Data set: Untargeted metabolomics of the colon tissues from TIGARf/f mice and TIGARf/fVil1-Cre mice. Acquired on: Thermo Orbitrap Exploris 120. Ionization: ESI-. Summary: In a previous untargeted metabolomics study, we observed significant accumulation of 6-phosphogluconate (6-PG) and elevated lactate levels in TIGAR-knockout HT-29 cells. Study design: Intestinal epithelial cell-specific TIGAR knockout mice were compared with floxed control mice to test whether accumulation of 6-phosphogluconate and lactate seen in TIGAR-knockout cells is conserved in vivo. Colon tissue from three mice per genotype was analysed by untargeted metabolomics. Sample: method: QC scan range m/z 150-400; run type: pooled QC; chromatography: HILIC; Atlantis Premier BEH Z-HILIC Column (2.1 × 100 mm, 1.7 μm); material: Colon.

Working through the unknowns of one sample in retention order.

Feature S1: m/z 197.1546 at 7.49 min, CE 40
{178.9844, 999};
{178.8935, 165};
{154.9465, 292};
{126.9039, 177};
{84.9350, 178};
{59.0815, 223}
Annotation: Best ion formula, uncertain: C12H21O2-. Much of the strong signal is not assigned to this ion. The spectrum may be mixed.

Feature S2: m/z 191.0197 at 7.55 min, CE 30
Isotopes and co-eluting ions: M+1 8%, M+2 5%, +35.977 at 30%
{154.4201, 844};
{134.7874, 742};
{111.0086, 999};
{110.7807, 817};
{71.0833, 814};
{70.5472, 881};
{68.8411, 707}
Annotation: Ion formula C6H7O7-; adduct and structure open. A better scan would help confirm this. Much of the strong signal is not assigned to this ion.

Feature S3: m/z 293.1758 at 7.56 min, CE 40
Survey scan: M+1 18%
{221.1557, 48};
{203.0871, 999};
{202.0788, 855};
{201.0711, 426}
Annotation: Best ion formula, uncertain: C17H25O4-. Much of the strong signal is not assigned to this ion.

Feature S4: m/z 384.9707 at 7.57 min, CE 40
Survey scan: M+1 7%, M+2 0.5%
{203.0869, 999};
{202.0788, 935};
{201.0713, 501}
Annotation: Tentative formulas, best first: C16H11Cl2O5S- (85% of fragment height).

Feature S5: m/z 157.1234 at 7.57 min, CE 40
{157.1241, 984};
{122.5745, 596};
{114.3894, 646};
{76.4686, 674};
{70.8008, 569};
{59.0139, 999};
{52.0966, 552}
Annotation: Ion formula C9H17O2-; adduct and structure open. A better scan would help confirm this. The spectrum may be mixed.

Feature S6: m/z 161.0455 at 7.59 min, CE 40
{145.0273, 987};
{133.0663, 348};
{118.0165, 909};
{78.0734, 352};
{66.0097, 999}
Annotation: Ion formula C6H9O5-; adduct and structure open. The spectrum may be mixed.

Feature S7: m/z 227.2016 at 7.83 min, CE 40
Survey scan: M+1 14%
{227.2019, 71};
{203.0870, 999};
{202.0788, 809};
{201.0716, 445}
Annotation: Ion formula C14H27O2-; adduct and structure open. Much of the strong signal is not assigned to this ion.

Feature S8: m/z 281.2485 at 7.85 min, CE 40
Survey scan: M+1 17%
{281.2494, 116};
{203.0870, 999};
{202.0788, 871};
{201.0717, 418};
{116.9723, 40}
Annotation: Ion formula C18H33O2-; adduct and structure open. Much of the strong signal is not assigned to this ion.

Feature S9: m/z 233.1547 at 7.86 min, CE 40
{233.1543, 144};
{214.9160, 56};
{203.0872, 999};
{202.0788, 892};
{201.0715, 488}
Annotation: Best ion formula, uncertain: C15H21O2-. Much of the strong signal is not assigned to this ion. The spectrum may be mixed.

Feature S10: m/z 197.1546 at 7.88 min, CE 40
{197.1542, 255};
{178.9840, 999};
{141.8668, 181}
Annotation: Best ion formula, uncertain: C12H21O2-. A better scan would help confirm this. Much of the strong signal is not assigned to this ion. The spectrum may be mixed.

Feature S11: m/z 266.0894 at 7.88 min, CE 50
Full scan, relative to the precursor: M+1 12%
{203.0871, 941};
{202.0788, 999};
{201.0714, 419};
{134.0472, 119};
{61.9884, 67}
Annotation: Best ion formula, uncertain: C10H12N5O4-. Much of the strong signal is not assigned to this ion.

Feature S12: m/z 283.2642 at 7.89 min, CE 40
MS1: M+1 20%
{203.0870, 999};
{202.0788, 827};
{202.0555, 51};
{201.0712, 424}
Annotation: Ion formula C18H35O2-; adduct and structure open. Much of the strong signal is not assigned to this ion.

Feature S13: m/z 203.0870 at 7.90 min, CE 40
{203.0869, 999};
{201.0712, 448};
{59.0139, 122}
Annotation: Best ion formula, uncertain: C16H11-. Possibly formed in the source. The spectrum may be mixed.

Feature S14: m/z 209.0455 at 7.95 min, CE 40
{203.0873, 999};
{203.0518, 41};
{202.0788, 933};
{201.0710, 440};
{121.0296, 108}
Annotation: Likely formula C10H10O5 ([M-H]-, ion C10H9O5-). Much of the strong signal is not assigned to this ion. The spectrum may be mixed.

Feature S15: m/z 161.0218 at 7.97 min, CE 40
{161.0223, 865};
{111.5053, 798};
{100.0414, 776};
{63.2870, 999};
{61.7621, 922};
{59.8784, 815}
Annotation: Best ion formula, uncertain: C5HN6O-. A better scan would help confirm this. Much of the strong signal is not assigned to this ion. The spectrum may be mixed.
